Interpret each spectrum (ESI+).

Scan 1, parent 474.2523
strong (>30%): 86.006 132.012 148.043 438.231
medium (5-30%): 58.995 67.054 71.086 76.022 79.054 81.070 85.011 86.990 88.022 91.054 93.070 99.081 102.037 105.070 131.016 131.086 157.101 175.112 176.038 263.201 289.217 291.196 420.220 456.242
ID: C23H40NO7S+; most likely C23H39NO7S as [M+H]+. No structure assigned. Class: Carboxylic acids and derivatives. (p = 0.86). Retention 2.5 min.
Annotated peaks: 456.242: C23H38NO6S+ (H2O lost); 438.231: C23H36NO5S+ (2 H2O lost); 420.220: C23H34NO4S+ (3 H2O lost); 291.196: C18H27O3+ (C5H13NO4S lost); 289.217: C19H29O2+ (C4H11NO5S lost); 263.201: C17H27O2+; 176.038: C6H10NO3S+; 175.112: C12H15O+; 157.101: C12H13+; 148.043: C5H10NO2S+; 132.012: C4H6NO2S+; 131.086: C10H11+; 131.016: C5H7O2S+; 105.070: C8H9+; 102.037: C4H8NS+; 99.081: C6H11O+; 93.070: C7H9+; 91.054: C7H7+; 88.022: C3H6NS+; 86.990: C3H3OS+; 86.006: C3H4NS+; 85.011: C4H5S+; 81.070: C6H9+; 79.054: C6H7+; 76.022: C2H6NS+; 71.086: C5H11+; 67.054: C5H7+; 58.995: C2H3S+

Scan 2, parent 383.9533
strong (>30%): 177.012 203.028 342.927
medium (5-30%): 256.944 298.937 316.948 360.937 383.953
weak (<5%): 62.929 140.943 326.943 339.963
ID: Likely inorganic or metal-containing ion. (p = 0.80). Retention 2.5 min.

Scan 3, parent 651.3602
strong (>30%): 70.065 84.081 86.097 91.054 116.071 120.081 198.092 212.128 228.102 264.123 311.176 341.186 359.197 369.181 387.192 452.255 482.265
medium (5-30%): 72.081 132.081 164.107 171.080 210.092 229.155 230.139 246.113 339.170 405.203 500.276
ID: Best ion formula, uncertain: C32H51N4O10+. (p = 0.64). Retention 2.4 min.
Annotated peaks: 500.276: C27H38N3O6+ (C5H13NO4 lost); 482.265: C29H38O6+•; 405.203: C21H29N2O6+; 387.192: C21H27N2O5+; 369.181: C21H25N2O4+; 359.197: C20H27N2O4+; 341.186: C20H25N2O3+; 339.170: C20H23N2O3+; 311.176: C19H23N2O2+; 264.123: C14H18NO4+; 246.113: C14H16NO3+; 230.139: C11H20NO4+; 229.155: C11H21N2O3+; 228.102: C14H14NO2+; 212.128: C11H18NO3+; 210.092: C14H12NO+; 198.092: C13H12NO+; 171.080: C12H11O+; 164.107: C10H14NO+; 132.081: C9H10N+; 120.081: C8H10N+; 116.071: C5H10NO2+; 91.054: C7H7+; 86.097: C5H12N+; 84.081: C5H10N+; 72.081: C4H10N+; 70.065: C4H8N+

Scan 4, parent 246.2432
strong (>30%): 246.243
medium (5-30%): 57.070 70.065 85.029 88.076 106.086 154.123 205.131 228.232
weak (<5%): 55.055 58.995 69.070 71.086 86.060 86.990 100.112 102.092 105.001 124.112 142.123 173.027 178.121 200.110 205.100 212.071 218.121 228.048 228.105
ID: C14H32NO2+; most likely C14H31NO2 as [M+H]+. No structure assigned. (p = 0.80). Retention 2.6 min.
Annotated peaks: 246.243: C14H32NO2+ precursor; 228.232: C14H30NO+ (H2O lost); 124.112: C8H14N+ (C6H18O2 lost); 106.086: C4H12NO2+ (C10H20 lost); 102.092: C5H12NO+ (C9H20O lost); 100.112: C6H14N+ (C8H18O2 lost); 88.076: C4H10NO+ (C10H22O lost); 86.060: C4H8NO+ (C10H24O lost); 71.086: C5H11+ (C9H21NO2 lost); 70.065: C4H8N+ (C10H24O2 lost); 69.070: C5H9+ (C9H23NO2 lost); 57.070: C4H9+ (C10H23NO2 lost); 55.055: C4H7+ (C10H25NO2 lost)
Structure candidates, most likely first: 2-[decyl(2-hydroxyethyl)amino]ethanol, CCCCCCCCCCN(CCO)CCO as [M+H]+, p=0.40; Myristic acid, CCCCCCCCCCCCCC(=O)O as [M+NH4]+, p=0.26; other, p=0.34

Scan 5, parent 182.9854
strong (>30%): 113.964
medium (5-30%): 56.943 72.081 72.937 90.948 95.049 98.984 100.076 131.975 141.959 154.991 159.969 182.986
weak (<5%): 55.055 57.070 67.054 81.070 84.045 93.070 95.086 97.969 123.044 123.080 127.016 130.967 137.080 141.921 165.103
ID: Likely inorganic or metal-containing ion. (p = 0.80). Retention 2.5 min.

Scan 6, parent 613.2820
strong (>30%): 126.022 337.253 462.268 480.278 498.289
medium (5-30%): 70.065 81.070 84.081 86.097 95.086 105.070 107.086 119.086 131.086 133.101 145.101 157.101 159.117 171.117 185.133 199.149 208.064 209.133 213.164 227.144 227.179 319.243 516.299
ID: Ion formula C26H49N2O10S2+; adduct and structure open. Class: Steroids and steroid derivatives. (p = 0.97). Retention 2.5 min.
Annotated peaks: 516.299: C26H46NO7S+ (H3NO3S lost); 227.179: C17H23+; 227.144: C16H19O+; 213.164: C16H21+; 208.064: C7H14NO4S+; 199.149: C15H19+; 185.133: C14H17+; 171.117: C13H15+; 159.117: C12H15+; 157.101: C12H13+; 145.101: C11H13+; 133.101: C10H13+; 131.086: C10H11+; 126.022: C2H8NO3S+; 119.086: C9H11+; 107.086: C8H11+; 105.070: C8H9+; 95.086: C7H11+; 86.097: C5H12N+; 84.081: C5H10N+; 81.070: C6H9+; 70.065: C4H8N+

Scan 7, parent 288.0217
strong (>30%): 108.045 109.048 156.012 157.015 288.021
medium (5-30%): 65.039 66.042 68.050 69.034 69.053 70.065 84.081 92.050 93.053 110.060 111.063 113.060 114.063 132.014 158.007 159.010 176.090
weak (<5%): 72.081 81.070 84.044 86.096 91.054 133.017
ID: Small ions: 108.045 C6H6NO+, 84.081 C5H10N+, 70.065 C4H8N+, 69.034 C4H5O+, 68.050 C4H6N+, 65.039 C5H5+. Retention 2.4 min.

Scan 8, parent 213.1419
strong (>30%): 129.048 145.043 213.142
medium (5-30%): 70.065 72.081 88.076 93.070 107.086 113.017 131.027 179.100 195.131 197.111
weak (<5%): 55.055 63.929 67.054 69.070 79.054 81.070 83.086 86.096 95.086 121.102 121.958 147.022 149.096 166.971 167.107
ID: Precursor loses H2O to 195.131. Small ions: 121.102 C9H13+, 107.086 C8H11+, 95.086 C7H11+, 93.070 C7H9+, 86.096 C5H12N+, 83.086 C6H11+, 81.070 C6H9+, 79.054 C6H7+, 72.081 C4H10N+, 70.065 C4H8N+, 69.070 C5H9+, 67.054 C5H7+, 55.055 C4H7+. Retention 2.5 min.

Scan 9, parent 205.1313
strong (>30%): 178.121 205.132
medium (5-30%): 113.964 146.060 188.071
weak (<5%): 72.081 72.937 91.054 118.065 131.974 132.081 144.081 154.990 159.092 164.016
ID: Best ion formula, uncertain: C10H18N2NaO+. (p = 0.77). Retention 2.5 min.
Annotated peaks: 205.132: C10H18N2NaO+ precursor; 178.121: C9H17NNaO+ (HCN lost); 118.065: C8H8N+ (C2H10NNaO lost)

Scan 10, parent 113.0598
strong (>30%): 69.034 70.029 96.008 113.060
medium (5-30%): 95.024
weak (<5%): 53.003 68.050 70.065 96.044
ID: Ion formula C6H9O2+; adduct and structure open. Retention 2.6 min.

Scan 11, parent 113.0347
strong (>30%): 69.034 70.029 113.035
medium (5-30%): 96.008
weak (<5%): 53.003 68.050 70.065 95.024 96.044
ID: Tentatively Uracil, O=c1cc[nH]c(=O)[nH]1 or a related isomer (C4H4N2O2, [M+H]+). Class: Diazines. (p = 0.58). Retention 2.6 min.
Annotated peaks: 113.035: C4H5N2O2+ precursor; 96.008: C4H2NO2+ (NH3 lost); 95.024: C4H3N2O+ (H2O lost); 70.029: C3H4NO+ (HNCO lost)
Structure candidates for C4H4N2O2 [M+H]+, most likely first: Uracil, O=c1cc[nH]c(=O)[nH]1, p=0.44; other, p=0.56

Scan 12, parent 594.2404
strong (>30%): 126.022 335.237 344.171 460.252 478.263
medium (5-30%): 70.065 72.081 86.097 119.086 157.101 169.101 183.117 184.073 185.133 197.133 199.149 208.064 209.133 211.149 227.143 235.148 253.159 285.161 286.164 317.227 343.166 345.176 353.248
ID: C26H44NO10S2+; most likely C26H43NO10S2 as [M+H]+. No structure assigned. Class: Steroids and steroid derivatives. (p = 0.78). Retention 2.5 min.
Annotated peaks: 353.248: C24H33O2+; 345.176: C13H29O10+; 335.237: C24H31O+; 317.227: C24H29+; 253.159: C18H21O+; 235.148: C18H19+; 227.143: C16H19O+; 211.149: C16H19+; 209.133: C16H17+; 208.064: C7H14NO4S+; 199.149: C15H19+; 197.133: C15H17+; 185.133: C14H17+; 183.117: C14H15+; 169.101: C13H13+; 157.101: C12H13+; 126.022: C2H8NO3S+; 119.086: C9H11+; 86.097: C5H12N+; 72.081: C4H10N+; 70.065: C4H8N+
Structure candidates for C26H43NO10S2 [M+H]+, most likely first: CC(CCC(=O)NCCS(=O)(=O)O)C1CCC2C3C(=O)CC4CC(OS(=O)(=O)O)CCC4(C)C3CC(O)C12C (in silico), p=0.14; other, p=0.86

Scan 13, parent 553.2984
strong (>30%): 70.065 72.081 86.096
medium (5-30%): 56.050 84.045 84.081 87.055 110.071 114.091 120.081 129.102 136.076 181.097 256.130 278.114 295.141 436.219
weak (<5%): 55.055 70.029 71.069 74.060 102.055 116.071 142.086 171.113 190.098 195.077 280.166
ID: Formula candidates: C25H41N6O8+ (score 0.30, explains 97%). Small ions: 136.076 C8H10NO+, 129.102 C6H13N2O+, 120.081 C8H10N+, 114.091 C6H12NO+, 110.071 C5H8N3+, 87.055 C3H7N2O+, 86.096 C5H12N+, 84.081 C5H10N+, 84.045 C4H6NO+, 72.081 C4H10N+, 70.065 C4H8N+, 56.050 C3H6N+. Retention 2.4 min.

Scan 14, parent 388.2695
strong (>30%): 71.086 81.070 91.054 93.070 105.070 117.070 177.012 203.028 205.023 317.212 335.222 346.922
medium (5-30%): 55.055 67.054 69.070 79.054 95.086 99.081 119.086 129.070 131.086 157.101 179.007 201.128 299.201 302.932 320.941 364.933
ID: C20H38NO6+; most likely C20H34O6 as [M+NH4]+. No structure assigned. Class: Fatty Acyls. (p = 0.90). Retention 2.6 min.
Annotated peaks: 335.222: C20H31O4+ (2 H2O + NH3 lost); 317.212: C20H29O3+ (H9NO3 lost); 299.201: C20H27O2+ (H11NO4 lost); 201.128: C14H17O+ (C6H21NO5 lost); 157.101: C12H13+; 131.086: C10H11+; 129.070: C10H9+; 119.086: C9H11+; 117.070: C9H9+; 105.070: C8H9+; 99.081: C6H11O+; 95.086: C7H11+; 93.070: C7H9+; 91.054: C7H7+; 81.070: C6H9+; 79.054: C6H7+; 71.086: C5H11+; 69.070: C5H9+; 67.054: C5H7+; 55.055: C4H7+
Structure candidates for C20H34O6 [M+NH4]+, most likely first: CCCCCC(=O)CCC1OC(O)CC(O)C1CC=CCCCC(=O)O, p=0.15; CCCCCC1OC(C(O)C=CC(O)CC=CCCCC(=O)O)CC1O, p=0.05; CCCCCC(O)C1CC(O)C(C=CC(O)CC=CCCCC(=O)O)O1, p=0.04; other, p=0.76

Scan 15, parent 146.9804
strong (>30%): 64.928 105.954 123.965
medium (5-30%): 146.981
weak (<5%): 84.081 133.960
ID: Likely inorganic or metal-containing ion. (p = 0.80). Retention 2.5 min.

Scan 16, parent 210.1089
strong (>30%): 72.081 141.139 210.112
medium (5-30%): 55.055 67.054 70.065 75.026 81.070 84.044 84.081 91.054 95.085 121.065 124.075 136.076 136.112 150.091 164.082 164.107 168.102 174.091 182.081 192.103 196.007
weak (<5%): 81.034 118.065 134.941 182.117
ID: Small ions: 95.085 C7H11+, 84.081 C5H10N+, 84.044 C4H6NO+, 81.070 C6H9+, 72.081 C4H10N+, 70.065 C4H8N+, 67.054 C5H7+, 55.055 C4H7+. Retention 2.5 min.

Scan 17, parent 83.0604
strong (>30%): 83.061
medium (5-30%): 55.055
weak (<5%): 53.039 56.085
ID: Ion formula C4H7N2+; adduct and structure open. Retention 2.4 min.

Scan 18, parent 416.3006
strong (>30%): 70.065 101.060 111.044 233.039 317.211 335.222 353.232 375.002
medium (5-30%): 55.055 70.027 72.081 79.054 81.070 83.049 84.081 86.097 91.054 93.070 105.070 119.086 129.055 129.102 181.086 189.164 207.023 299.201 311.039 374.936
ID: Best ion formula, uncertain: C22H42NO6+. This ion alone may not settle the call. (p = 0.53). Retention 2.5 min.
Annotated peaks: 353.232: C20H33O5+ (C2H9NO lost); 335.222: C20H31O4+ (C2H11NO2 lost); 317.211: C20H29O3+ (C2H13NO3 lost); 299.201: C20H27O2+ (C2H15NO4 lost); 189.164: C14H21+; 181.086: C10H13O3+; 129.055: C6H9O3+; 119.086: C9H11+; 111.044: C6H7O2+; 105.070: C8H9+; 101.060: C5H9O2+; 93.070: C7H9+; 91.054: C7H7+; 86.097: C5H12N+; 84.081: C5H10N+; 83.049: C5H7O+; 81.070: C6H9+; 79.054: C6H7+; 72.081: C4H10N+; 70.065: C4H8N+; 55.055: C4H7+

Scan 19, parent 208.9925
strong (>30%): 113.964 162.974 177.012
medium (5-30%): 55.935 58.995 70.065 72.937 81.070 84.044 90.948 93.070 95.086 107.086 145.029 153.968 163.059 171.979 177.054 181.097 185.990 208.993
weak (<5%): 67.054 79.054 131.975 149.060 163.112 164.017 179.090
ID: No confident match or formula. Retention 2.4 min.

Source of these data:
Organism: Mus musculus
Instrument: Q Exactive
Preparation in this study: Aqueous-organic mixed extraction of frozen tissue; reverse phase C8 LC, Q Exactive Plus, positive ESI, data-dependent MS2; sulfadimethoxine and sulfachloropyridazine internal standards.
Material: large intestine tissue
Method: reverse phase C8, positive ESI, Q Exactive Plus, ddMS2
Health: Chagas disease
Setting: 2.5 cm from anus
Time: 12 days post infection
Treatment: Trypanosoma cruzi infection
Study: Mice GIMap Large-Intestine Positive
MassIVE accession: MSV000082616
